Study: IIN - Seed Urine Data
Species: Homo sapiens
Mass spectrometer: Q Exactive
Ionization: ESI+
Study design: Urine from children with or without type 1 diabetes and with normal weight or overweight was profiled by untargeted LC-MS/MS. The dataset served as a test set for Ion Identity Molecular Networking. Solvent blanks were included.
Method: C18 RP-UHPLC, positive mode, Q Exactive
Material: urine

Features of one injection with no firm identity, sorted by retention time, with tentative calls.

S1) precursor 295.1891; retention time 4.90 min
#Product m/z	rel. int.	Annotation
57.0706	208	C4H9+
61.0403	440
69.0703	202	C5H9+
81.0706	301	C6H9+
83.0861	251	C6H11+
85.0290	211	C4H5O2+
91.0543	360	C7H7+
93.0703	350	C7H9+
95.0859	961	C7H11+
99.0984	208
105.0699	222	C8H9+
107.0851	233	C8H11+
109.1014	455	C8H13+
119.0856	409	C9H11+
121.1014	273	C9H13+
123.0806	431	C8H11O+
123.1170	219	C9H15+
127.0368	289
133.1019	263	C10H13+
135.0806	199	C9H11O+
141.0912	277	C8H13O2+
161.0965	438	C11H13O+
175.1126	237	C12H15O+
175.1487	247	C13H19+
217.1588	311	C15H21O+
231.1368	214	C15H19O2+
231.1755	842
235.1702	345	C15H23O2+
259.1702	999	C17H23O2+
264.7959	233
277.1812	269
Call: Best ion formula, uncertain: C17H27O4+. (p = 0.84).
Structure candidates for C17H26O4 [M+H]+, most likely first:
Discosiolide, C=C1C(=O)OC2C(=O)OC(CCCCCCCCCC)C12, p=0.09
C=C1C(=O)OC2(C(CCC)CCCCCC)C(=O)OCC12, p=0.03
none of these, p=0.88

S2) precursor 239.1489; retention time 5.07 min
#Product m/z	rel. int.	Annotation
57.0703	57	C4H9+
69.0701	53	C5H9+
81.0701	79	C6H9+
89.0597	999	C4H9O2+
91.0540	50	C7H7+
95.0854	92	C7H11+
98.9866	79
105.0336	83	C7H5O+
105.0697	75	C8H9+
107.0858	59	C8H11+
109.1010	76	C8H13+
114.0665	61
119.0858	68	C9H11+
131.0859	52	C10H11+
133.0856	439	C6H13O3+
134.0965	207
161.0520	231
172.9814	59
174.9770	87
177.0291	88
179.0617	77
185.1326	78
197.0288	94
221.1540	207
Call: Tentatively pentaethylene glycol, OCCOCCOCCOCCOCCO (C10H22O6, [M+H]+). (p = 0.63).
Structure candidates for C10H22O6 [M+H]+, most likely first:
pentaethylene glycol, OCCOCCOCCOCCOCCO, p=0.63
none of these, p=0.37

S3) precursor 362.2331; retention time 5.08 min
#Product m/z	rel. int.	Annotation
69.0701	15
79.0545	18
81.0701	23
93.0632	16
93.0695	31
95.0852	21
105.0333	19
105.0698	30
107.0853	38
115.9954	19
119.0859	18
129.0694	17
133.0654	17
135.1170	17
143.0854	36
147.1165	19
157.1016	22
161.1312	19
184.7934	17
185.1331	67	C14H17+
203.1792	22
213.1273	999	C15H17O+
214.1301	24
231.1377	787	C15H19O2+
232.1420	32
319.0570	21
362.2380	66
Call: Best ion formula, uncertain: C21H32NO4+. (p = 0.51)

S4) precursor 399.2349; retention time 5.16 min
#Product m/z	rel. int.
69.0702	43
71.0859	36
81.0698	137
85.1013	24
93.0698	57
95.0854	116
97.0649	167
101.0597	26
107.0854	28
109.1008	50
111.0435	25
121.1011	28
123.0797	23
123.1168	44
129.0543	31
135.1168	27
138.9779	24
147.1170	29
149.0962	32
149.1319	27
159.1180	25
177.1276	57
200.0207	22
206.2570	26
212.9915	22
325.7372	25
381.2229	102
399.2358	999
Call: Ranked ion formulas (unconfirmed): C19H36NaO7+ (score 0.64, explains 93%); C25H35O2S+ (score 0.24, explains 89%). The first would be C19H36O7 as [M+Na]+. If C19H36NaO7+: main product ions: 381.2229 C19H34NaO6+, 177.1276 C12H17O+, 149.1319 C11H17+, 149.0962 C10H13O+, 147.1170 C11H15+, 135.1168 C10H15+, 129.0543 C6H9O3+, 123.1168 C9H15+, 123.0797 C8H11O+, 121.1011 C9H13+, 111.0435 C6H7O2+, 109.1008 C8H13+, 107.0854 C8H11+, 101.0597 C5H9O2+, 97.0649 C6H9O+, 95.0854 C7H11+, 93.0698 C7H9+, 85.1013 C6H13+, 81.0698 C6H9+, 71.0859 C5H11+, 69.0702 C5H9+.

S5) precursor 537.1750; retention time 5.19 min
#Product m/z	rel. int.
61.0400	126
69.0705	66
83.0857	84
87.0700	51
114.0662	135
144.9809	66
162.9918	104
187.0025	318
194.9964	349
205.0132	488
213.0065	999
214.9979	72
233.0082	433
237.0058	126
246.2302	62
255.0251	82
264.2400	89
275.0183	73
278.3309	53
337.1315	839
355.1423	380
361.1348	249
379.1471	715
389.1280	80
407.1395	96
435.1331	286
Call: Fragments with one fitting formula: 114.0662 C4H8N3O+, 83.0857 C6H11+, 69.0705 C5H9+.

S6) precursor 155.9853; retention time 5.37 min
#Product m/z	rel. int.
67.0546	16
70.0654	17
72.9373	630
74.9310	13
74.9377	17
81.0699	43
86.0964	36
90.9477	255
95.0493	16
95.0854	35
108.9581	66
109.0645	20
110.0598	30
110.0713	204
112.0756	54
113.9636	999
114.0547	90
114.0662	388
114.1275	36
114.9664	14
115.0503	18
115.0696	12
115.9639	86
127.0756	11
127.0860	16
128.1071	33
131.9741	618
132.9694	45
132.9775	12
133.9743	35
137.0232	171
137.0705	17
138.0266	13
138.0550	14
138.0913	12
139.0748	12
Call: Reads as iron adduct ion (FeC3H6N3O+). (p = 0.97)

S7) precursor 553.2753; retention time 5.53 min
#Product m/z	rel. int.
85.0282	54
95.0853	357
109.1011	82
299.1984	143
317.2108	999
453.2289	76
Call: Fragments with one fitting formula: 109.1011 C8H13+, 95.0853 C7H11+, 85.0282 C4H5O2+. Ranked ion formulas (unconfirmed): C30H42NaO8+ (score 0.36, explains 100%).

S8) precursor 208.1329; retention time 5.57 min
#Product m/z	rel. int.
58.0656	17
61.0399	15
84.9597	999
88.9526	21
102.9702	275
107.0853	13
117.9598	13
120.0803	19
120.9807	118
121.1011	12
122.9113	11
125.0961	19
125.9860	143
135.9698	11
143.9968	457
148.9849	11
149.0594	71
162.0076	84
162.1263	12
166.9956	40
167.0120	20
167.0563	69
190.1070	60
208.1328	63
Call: Best ion formula, uncertain: C12H18NO2+. Some main peaks are unassigned, so the spectrum may be mixed.

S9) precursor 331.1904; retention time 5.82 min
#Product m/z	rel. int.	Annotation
80.9477	59
84.9596	87
105.0331	65	C7H5O+
127.0605	52
130.9393	50
149.0599	515	C9H9O2+
163.0032	82
191.1065	129	C12H15O2+
205.1217	76	C13H17O2+
211.7513	62
215.1068	219	C14H15O2+
225.1269	83	C16H17O+
227.1790	52	C17H23+
243.1380	197	C16H19O2+
248.8997	113
262.9278	80
264.7343	49
267.1752	432	C19H23O+
285.1838	999	C19H25O2+
286.1862	89
331.1888	232	C20H27O4+ precursor
Call: Tentatively Carnosol, CC(C)c1cc2c(c(O)c1O)C13CCCC(C)(C)C1CC2OC3=O (C20H26O4, [M+H]+). (p = 0.60).
Structure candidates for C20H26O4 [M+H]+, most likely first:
Carnosol, CC(C)c1cc2c(c(O)c1O)C13CCCC(C)(C)C1CC2OC3=O, p=0.60
CC(C)c1cc(O)c2c(c1O)C1CC3C(C)(C)CCCC23C(=O)O1, p=0.07
CC(C)c1cc2c(c(O)c1O)C1C3CCC(C)(C)C1CC2OC3=O, p=0.04
none of these, p=0.29

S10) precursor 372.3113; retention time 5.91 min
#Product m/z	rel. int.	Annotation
63.0459	52
66.9300	48
85.0285	689	C4H5O2+
99.0441	999	C5H7O2+
144.1194	53
372.3104	519	C21H42NO4+ precursor
Call: Best ion formula, uncertain: C21H42NO4+. This scan alone may not settle the call. (p = 0.75)

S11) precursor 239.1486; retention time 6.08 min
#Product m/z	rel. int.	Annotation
89.0597	999	C4H9O2+
105.0334	99	C7H5O+
107.9438	49
109.1006	52	C8H13+
114.0661	77
116.9982	46
133.0862	261	C6H13O3+
134.0957	238
135.0071	68
136.9962	68
154.9711	88
161.0516	329
174.9397	218
175.9740	58
179.0188	117
179.0621	122
197.0287	214
197.1288	88
Call: Tentatively pentaethylene glycol, OCCOCCOCCOCCOCCO (C10H22O6, [M+H]+). (p = 0.52).
Structure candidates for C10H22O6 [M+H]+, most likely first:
pentaethylene glycol, OCCOCCOCCOCCOCCO, p=0.52
none of these, p=0.48

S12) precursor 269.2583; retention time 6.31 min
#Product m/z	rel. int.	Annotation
55.0547	72	C4H7+
57.0706	60	C4H9+
69.0704	81	C5H9+
72.0127	51
78.9185	61
80.9478	105
81.0701	85	C6H9+
83.0856	109	C6H11+
92.1032	53
93.0702	79	C7H9+
93.8687	48
97.1014	128	C7H13+
133.1011	67	C10H13+
158.0956	56
226.2530	999	C15H32N+
227.1407	56
251.2011	87
Call: Best ion formula, uncertain: C16H33N2O+. (p = 0.66)

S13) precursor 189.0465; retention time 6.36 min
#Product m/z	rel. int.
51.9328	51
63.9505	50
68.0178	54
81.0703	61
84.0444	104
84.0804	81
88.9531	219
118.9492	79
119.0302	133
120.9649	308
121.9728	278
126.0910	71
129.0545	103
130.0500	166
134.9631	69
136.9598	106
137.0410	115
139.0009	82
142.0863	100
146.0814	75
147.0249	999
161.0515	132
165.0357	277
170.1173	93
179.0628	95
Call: Losses from the precursor: CO to 161.0515. Fragments with one fitting formula: 130.0500 C5H8NO3+, 129.0545 C6H9O3+.

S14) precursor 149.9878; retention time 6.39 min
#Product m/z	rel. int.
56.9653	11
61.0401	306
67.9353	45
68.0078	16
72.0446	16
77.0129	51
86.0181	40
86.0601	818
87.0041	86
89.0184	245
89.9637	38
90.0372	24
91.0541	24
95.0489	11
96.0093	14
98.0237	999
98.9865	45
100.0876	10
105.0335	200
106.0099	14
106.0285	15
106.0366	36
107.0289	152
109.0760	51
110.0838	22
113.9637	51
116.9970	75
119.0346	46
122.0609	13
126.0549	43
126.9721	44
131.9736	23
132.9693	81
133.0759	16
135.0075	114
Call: No annotation.

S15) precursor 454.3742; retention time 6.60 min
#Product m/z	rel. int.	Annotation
57.0703	251	C4H9+
65.9643	50
71.0855	112	C5H11+
80.9481	62
85.1013	259	C6H13+
89.0598	999	C4H9O2+
133.0857	300	C6H13O3+
318.2437	66
351.7879	68
437.3440	71
447.3495	119
Call: Tentatively CCCCCCCCCCCOCCOCCOCCOCCOCCOCCO or a related isomer (C23H48O7, [M+NH4]+). Likely class: Organooxygen compounds. (p = 0.65).
Structure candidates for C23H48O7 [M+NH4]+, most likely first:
CCCCCCCCCCCOCCOCCOCCOCCOCCOCCO, p=0.65
none of these, p=0.35

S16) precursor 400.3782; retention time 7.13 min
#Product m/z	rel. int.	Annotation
57.0703	29
69.0702	19
71.0859	19
83.0856	10
85.1012	18
95.0856	18
97.1012	10
311.2936	999	C20H39O2+
312.2968	102
400.3784	286	C24H50NO3+ precursor
Call: C24H50NO3+; most likely C24H50NO3 as [M]+. No structure assigned. (p = 0.83).
Structure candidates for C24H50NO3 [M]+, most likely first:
2-hydroxyethyl-dimethyl-(2-octadecanoyloxyethyl)azanium, CCCCCCCCCCCCCCCCCC(=O)OCC[N+](C)(C)CCO, p=0.49
none of these, p=0.51
